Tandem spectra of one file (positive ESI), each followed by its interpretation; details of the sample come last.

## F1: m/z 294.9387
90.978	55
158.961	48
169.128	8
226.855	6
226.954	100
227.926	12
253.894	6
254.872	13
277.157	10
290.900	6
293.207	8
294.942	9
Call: Likely salt cluster ion: C4O4F6Na3+. (p = 0.97). RT = 596 s

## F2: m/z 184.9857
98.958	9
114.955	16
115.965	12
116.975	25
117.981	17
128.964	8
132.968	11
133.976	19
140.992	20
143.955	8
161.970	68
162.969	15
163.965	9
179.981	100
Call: Reads as inorganic or metal-containing ion. (p = 0.80). RT = 597 s

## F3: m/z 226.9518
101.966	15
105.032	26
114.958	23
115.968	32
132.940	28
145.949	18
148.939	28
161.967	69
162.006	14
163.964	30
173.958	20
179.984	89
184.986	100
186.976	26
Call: Reads as inorganic or metal-containing ion. A better scan would help confirm this. (p = 0.78). RT = 597 s

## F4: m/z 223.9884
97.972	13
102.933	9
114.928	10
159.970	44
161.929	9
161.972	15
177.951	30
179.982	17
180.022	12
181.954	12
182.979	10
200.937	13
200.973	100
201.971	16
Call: Reads as inorganic or metal-containing ion. A better scan would help confirm this. (p = 0.78). RT = 597 s

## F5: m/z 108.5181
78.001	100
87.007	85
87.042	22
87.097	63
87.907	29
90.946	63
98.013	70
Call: Reads as inorganic or metal-containing ion. A better scan would help confirm this. (p = 0.76). RT = 598 s

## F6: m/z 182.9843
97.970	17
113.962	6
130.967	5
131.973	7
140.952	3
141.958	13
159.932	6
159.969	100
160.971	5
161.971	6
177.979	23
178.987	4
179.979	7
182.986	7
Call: Reads as inorganic or metal-containing ion. (p = 0.80). RT = 598 s

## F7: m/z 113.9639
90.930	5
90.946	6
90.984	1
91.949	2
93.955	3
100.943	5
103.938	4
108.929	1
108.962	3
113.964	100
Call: Likely iron adduct ion: FeC2H4NO+. A better scan would help confirm this. (p = 0.94). RT = 599 s

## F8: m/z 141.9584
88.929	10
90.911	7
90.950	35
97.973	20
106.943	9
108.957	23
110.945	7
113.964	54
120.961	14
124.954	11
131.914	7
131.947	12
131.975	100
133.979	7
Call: Reads as inorganic or metal-containing ion. A better scan would help confirm this. (p = 0.78). RT = 599 s

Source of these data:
Species: Homo sapiens
Acquired on: maXis
Preparation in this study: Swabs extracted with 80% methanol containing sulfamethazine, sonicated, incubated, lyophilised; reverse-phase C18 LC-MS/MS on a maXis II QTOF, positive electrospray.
Sample metadata: material: skin swab; method: reverse phase C18, positive ESI, maXis II; extract: 80% methanol; clinical group: deceased; treatment: decomposition of donor body outdoors
Data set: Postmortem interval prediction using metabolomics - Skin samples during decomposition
